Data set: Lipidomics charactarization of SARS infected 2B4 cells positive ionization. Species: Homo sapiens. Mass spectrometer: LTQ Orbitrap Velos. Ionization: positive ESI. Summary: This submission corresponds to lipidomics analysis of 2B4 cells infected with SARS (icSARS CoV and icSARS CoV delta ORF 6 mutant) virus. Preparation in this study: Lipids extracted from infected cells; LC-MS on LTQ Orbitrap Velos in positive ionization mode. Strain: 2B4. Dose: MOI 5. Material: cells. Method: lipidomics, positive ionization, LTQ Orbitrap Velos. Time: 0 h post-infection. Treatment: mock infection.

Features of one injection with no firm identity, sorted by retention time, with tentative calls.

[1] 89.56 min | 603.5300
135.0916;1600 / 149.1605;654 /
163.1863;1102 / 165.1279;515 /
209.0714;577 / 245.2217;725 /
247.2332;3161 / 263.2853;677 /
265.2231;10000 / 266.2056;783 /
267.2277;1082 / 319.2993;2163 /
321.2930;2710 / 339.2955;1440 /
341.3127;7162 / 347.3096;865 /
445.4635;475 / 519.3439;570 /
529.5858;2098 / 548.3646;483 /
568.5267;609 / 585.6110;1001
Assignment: Best ion formula, uncertain: C39H71O4+. A better scan would help confirm this. Much of the strong signal is not assigned to this ion.

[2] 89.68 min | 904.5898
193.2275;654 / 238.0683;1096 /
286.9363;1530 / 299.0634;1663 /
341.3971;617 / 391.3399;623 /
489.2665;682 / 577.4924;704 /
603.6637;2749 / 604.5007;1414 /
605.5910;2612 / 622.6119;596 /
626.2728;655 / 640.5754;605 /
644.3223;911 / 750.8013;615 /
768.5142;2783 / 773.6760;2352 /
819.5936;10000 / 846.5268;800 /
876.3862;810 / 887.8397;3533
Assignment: Best ion formula, uncertain: C47H87NO13P+. A better scan would help confirm this.

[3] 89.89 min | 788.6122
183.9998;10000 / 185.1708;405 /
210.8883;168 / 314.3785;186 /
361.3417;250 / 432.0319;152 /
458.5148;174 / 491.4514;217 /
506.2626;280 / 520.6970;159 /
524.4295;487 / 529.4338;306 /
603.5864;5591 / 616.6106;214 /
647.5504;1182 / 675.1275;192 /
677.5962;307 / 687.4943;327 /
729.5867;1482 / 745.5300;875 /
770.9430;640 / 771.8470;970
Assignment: A weak lead: PC 36:1, C44H86NO8P, [M+H]+. A better scan would help confirm this. (p = 0.64).
Annotated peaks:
- m/z 647.5504 C41H76O3P+
- m/z 524.4295 C31H58NO5+
- m/z 183.9998 C3H7NO6P+

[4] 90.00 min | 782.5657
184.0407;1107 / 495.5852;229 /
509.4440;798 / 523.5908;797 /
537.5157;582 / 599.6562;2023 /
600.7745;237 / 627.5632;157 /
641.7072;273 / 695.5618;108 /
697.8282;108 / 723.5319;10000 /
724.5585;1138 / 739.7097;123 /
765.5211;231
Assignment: [M+Na]+ of PC 34:1, C42H82NO8P. A better scan would help confirm this. (p = 0.90).
Annotated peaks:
- m/z 724.5585 C40H80NNaO6P+ (loss of C2H2O2)
